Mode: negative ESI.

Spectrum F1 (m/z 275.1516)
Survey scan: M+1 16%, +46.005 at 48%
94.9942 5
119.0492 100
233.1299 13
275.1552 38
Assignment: [M-H]- of C14H20N4O2; probably Coumaroyl agmatine, NC(N)=NCCCCNC(=O)C=Cc1ccc(O)cc1 or a near isomer. Class: Cinnamic acids and derivatives. Retention time: 312 s. Collision energy 40.
Fragment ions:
  m/z 119.0492 C8H7O-
Possible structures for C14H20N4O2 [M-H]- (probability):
  Coumaroyl agmatine, NC(N)=NCCCCNC(=O)C=Cc1ccc(O)cc1 0.36
  none of these 0.64

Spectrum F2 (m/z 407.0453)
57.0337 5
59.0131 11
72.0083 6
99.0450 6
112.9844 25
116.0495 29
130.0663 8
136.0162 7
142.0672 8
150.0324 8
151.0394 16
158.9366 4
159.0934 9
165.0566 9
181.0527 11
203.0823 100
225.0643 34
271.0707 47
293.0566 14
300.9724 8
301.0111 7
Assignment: Unassigned. The spectrum may be mixed. Retention time: 312 s. Collision energy 40.

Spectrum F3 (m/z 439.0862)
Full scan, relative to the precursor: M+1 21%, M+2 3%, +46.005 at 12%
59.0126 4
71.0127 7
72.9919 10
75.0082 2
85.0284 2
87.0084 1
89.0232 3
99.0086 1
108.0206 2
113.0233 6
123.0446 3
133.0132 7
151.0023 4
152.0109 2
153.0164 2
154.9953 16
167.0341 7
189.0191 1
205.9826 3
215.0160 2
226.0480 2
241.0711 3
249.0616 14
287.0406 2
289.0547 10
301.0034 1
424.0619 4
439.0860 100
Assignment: Not annotated. Retention time: 312 s. Collision energy 40.

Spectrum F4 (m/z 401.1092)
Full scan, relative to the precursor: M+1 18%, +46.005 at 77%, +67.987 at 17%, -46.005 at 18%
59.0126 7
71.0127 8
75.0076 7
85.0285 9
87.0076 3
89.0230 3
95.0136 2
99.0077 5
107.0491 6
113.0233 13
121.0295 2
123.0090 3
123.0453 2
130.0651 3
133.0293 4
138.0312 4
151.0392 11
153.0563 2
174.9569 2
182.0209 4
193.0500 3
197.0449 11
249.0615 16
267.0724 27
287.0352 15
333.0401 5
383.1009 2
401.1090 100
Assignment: Not annotated. Retention time: 313 s. Collision energy 40.

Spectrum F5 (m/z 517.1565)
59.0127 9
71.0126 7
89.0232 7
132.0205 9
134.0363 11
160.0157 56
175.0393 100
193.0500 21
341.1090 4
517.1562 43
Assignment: Tentatively COc1cc(C=CC(=O)OCC2OC(CO)(OC3OC(CO)C(O)C(O)C3O)C(O)C2O)ccc1O or a related isomer (C22H30O14, [M-H]-). Class: Cinnamic acids and derivatives. Retention time: 313 s. Collision energy 40.
Fragment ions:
  m/z 59.0127 C2H3O2-
  m/z 71.0126 C3H3O2-
  m/z 89.0232 C3H5O3-
  m/z 134.0363 C8H6O2-•
  m/z 175.0393 C10H7O3-
  m/z 193.0500 C10H9O4-
  m/z 517.1562 C22H29O14- (precursor)
Possible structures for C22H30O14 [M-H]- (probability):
  Arillatose B, COc1cc(C=CC(=O)OCC2OC(OC3(CO)OC(CO)C(O)C3O)C(O)C(O)C2O)ccc1O 0.16
  COc1cc(C=CC(=O)OCC2OC(CO)(OC3OC(CO)C(O)C(O)C3O)C(O)C2O)ccc1O 0.07
  none of these 0.77

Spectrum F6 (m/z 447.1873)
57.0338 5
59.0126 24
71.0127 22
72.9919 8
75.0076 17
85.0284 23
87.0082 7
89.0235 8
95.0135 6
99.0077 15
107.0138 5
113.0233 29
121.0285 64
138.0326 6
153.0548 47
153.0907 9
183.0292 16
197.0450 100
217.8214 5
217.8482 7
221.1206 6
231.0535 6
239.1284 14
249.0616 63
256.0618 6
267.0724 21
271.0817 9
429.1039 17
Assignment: Ion C20H31O11-, likely [M+HCOO]- of C19H30O9; structure open. The spectrum may be mixed. Retention time: 313 s. Collision energy 40.
Fragment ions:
  m/z 57.0338 C3H5O-
  m/z 59.0126 C2H3O2-
  m/z 71.0127 C3H3O2-
  m/z 72.9919 C2HO3-
  m/z 75.0076 C2H3O3-
  m/z 85.0284 C4H5O2-
  m/z 87.0082 C3H3O3-
  m/z 89.0235 C3H5O3-
  m/z 95.0135 C5H3O2-
  m/z 99.0077 C4H3O3-
  m/z 113.0233 C5H5O3-
  m/z 121.0285 C7H5O2-
  m/z 153.0548 C8H9O3-
  m/z 153.0907 C9H13O2-
  m/z 183.0292 C8H7O5-
  m/z 197.0450 C9H9O5-

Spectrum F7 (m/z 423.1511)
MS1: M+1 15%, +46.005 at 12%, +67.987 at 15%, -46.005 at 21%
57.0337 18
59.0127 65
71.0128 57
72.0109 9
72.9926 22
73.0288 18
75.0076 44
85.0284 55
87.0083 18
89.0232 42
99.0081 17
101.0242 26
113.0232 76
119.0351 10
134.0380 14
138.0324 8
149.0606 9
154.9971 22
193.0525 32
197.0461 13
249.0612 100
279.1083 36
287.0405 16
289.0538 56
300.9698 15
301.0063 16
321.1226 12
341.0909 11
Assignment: Not annotated. Retention time: 313 s. Collision energy 40.

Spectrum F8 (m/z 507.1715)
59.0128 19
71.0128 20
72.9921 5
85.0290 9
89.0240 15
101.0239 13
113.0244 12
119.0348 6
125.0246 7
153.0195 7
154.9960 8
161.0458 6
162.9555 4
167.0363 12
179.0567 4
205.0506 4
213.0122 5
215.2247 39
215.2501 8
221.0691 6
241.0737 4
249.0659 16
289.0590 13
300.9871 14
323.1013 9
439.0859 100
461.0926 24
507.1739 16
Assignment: Best ion formula, uncertain: C21H31O14-. Another ion of the same compound would help confirm this. Much of the strong signal is not assigned to this ion. The spectrum may be mixed. Retention time: 313 s. Collision energy 40.

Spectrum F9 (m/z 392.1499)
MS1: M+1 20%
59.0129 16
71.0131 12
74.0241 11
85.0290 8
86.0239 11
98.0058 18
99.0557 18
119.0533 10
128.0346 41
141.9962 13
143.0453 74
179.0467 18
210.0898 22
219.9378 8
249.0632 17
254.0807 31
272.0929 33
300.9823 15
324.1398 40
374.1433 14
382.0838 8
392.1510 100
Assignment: Unknown. Retention time: 313 s. Collision energy 40.

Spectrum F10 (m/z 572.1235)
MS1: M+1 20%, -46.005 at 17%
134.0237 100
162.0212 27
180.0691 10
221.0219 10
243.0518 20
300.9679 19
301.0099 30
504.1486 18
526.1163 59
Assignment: Best ion formula, uncertain: C21H27NNaO16-. Another ion of the same compound would help confirm this. Retention time: 314 s. Collision energy 40.
Fragment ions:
  m/z 134.0237 C7H4NO2-
  m/z 243.0518 C13H9NO4-•
  m/z 526.1163 C20H25NNaO14- loss of CH2O2

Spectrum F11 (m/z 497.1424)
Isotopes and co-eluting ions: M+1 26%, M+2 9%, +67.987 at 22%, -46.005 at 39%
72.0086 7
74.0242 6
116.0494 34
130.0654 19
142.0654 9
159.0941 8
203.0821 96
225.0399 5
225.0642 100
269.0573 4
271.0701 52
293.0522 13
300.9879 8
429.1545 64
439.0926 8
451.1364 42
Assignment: Unassigned. Retention time: 314 s. Collision energy 40.

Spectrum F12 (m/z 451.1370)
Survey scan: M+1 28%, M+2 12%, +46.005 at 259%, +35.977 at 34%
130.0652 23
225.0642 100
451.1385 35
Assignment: The ion at 225.0642 would be the monomer if this is a proton-bound dimer. Retention time: 314 s. Collision energy 40.

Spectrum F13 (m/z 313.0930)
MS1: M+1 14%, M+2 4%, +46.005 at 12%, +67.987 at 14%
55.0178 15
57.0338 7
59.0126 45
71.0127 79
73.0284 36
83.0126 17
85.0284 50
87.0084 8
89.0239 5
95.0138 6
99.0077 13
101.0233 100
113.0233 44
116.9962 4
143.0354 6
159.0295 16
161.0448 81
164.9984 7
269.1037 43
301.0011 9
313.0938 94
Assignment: Unassigned. Retention time: 314 s. Collision energy 40.

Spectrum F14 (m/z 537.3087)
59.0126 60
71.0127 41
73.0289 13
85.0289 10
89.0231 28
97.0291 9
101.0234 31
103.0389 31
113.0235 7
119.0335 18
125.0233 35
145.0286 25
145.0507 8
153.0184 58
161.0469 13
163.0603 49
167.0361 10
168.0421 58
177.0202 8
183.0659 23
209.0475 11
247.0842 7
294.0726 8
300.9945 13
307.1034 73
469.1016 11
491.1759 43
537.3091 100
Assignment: Formula candidates: C30H41N4O5-, score 0.21. The spectrum may be mixed. Retention time: 314 s. Collision energy 40.

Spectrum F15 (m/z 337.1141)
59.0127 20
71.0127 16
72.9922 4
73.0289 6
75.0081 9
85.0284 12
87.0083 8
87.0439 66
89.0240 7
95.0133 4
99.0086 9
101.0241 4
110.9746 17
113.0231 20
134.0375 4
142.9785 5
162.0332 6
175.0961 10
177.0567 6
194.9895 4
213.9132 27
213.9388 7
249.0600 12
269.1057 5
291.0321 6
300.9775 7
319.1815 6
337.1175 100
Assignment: Unknown. The spectrum may be mixed. Retention time: 314 s. Collision energy 40.

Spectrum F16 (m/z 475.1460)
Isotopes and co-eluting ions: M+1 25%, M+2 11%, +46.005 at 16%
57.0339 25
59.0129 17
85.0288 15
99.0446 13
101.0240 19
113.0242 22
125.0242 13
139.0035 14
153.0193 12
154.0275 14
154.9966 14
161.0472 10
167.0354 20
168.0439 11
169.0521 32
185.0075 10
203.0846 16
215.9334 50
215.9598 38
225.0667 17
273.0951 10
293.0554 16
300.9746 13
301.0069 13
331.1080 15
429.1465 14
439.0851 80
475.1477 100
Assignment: No confident match or formula. Retention time: 314 s. Collision energy 40.

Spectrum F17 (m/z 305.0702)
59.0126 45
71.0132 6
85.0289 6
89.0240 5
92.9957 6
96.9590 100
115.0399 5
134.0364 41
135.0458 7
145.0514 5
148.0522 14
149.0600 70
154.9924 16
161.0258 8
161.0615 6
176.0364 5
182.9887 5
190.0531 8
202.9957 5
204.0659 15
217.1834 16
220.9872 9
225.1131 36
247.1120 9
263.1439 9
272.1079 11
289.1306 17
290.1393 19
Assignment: Unknown. The spectrum may be mixed. Retention time: 314 s. Collision energy 40.

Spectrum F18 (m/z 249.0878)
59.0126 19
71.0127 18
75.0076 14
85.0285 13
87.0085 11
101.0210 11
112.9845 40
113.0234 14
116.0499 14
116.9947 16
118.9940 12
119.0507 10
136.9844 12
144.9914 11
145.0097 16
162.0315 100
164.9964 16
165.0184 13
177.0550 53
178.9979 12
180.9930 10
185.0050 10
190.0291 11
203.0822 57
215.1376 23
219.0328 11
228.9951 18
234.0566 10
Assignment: Best ion formula, uncertain: C12H13N2O4-. The spectrum may be mixed. Retention time: 314 s. Collision energy 40.

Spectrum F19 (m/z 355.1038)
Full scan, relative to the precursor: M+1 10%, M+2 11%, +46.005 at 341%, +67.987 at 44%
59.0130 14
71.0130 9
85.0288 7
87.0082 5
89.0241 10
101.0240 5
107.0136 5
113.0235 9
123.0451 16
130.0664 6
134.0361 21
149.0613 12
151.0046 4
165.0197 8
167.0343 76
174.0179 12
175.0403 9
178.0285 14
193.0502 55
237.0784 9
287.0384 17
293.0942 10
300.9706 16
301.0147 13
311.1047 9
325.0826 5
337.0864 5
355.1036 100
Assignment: Losses from the precursor: C5H8 to 287.0384, C6H10O5 to 193.0502. Retention time: 314 s. Collision energy 40.

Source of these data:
Source: Triticum aestivum
Instrument: Thermo Q Exactive HF-X Orbitrap
Extract: 80% methanol
Strain: Zhengmai 7698
Material: grain
Method: negative polarity, C18
Sample: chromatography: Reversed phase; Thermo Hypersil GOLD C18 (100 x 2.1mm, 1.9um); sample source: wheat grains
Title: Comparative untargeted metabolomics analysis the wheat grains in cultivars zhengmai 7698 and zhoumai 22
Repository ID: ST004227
